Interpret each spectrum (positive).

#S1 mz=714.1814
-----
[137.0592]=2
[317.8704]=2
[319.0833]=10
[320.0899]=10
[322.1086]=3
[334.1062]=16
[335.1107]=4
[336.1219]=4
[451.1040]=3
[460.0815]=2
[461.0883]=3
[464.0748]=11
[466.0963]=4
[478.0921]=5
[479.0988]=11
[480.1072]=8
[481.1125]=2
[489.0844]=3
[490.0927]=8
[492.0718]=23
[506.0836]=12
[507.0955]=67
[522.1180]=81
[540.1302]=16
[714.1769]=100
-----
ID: Formula candidates: C37H32NO14+ (score 0.55, explains 94%). Under C37H32NO14+: fragment formulas: 540.1302 C30H22NO9+, 522.1180 C30H20NO8+, 490.0927 C29H16NO7+, 480.1072 C28H18NO7+, 479.0988 C25H19O10+, 478.0921 C28H16NO7+, 451.1040 C24H19O9+, 336.1219 C20H18NO4+. Energy setting: 27.5.

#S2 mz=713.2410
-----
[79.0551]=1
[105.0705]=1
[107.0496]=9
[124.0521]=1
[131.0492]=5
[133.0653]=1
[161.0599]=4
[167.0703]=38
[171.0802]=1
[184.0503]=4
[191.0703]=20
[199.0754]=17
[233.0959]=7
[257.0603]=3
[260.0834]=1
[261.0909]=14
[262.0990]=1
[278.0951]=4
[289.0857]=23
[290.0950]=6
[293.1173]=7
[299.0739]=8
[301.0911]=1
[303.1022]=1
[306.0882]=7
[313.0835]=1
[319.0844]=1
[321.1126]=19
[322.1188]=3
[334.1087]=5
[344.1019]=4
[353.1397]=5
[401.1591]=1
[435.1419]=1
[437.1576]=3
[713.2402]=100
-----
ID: Formula candidates: C34H42NaO15+ (score 0.29, explains 96%). Small ions: 107.0496 C7H7O+. Energy setting: 27.5.

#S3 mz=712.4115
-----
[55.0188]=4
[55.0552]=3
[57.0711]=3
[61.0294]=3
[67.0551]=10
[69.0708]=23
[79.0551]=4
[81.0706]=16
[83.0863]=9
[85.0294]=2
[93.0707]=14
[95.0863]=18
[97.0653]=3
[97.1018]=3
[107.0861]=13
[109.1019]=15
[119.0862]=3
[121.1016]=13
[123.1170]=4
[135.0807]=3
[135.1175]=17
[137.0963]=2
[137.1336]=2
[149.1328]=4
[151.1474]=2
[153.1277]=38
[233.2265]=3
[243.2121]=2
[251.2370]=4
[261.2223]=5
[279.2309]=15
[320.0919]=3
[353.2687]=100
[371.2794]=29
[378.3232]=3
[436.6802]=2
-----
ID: Ion formula probably C33H62NO15+. Estimated probability 0.58. Energy setting: 27.5.
Annotated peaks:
- 371.2794 C21H39O5+
- 353.2687 C21H37O4+
- 279.2309 C18H31O2+
- 261.2223 C18H29O+
- 251.2370 C17H31O+
- 153.1277 C10H17O+
- 149.1328 C11H17+
- 135.1175 C10H15+
- 123.1170 C9H15+
- 121.1016 C9H13+
- 109.1019 C8H13+
- 107.0861 C8H11+
- 95.0863 C7H11+
- 93.0707 C7H9+
- 83.0863 C6H11+
- 81.0706 C6H9+
- 79.0551 C6H7+
- 69.0708 C5H9+
- 67.0551 C5H7+
Ranked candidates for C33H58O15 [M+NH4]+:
- 0.25 CC(CCCCCCCCCCCCCC1OC(=O)C(C)C1C(=O)OC1OC(CO)C(O)C(O)C1O)OC1OC(CO)C(O)C(O)C1O
- 0.75 other

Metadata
Species named by the depositors: Coptis chinensis
Acquired on: Q Exactive
Title: Reference metabolome of Coptis chinensis, several tissues, redundant spectra removed
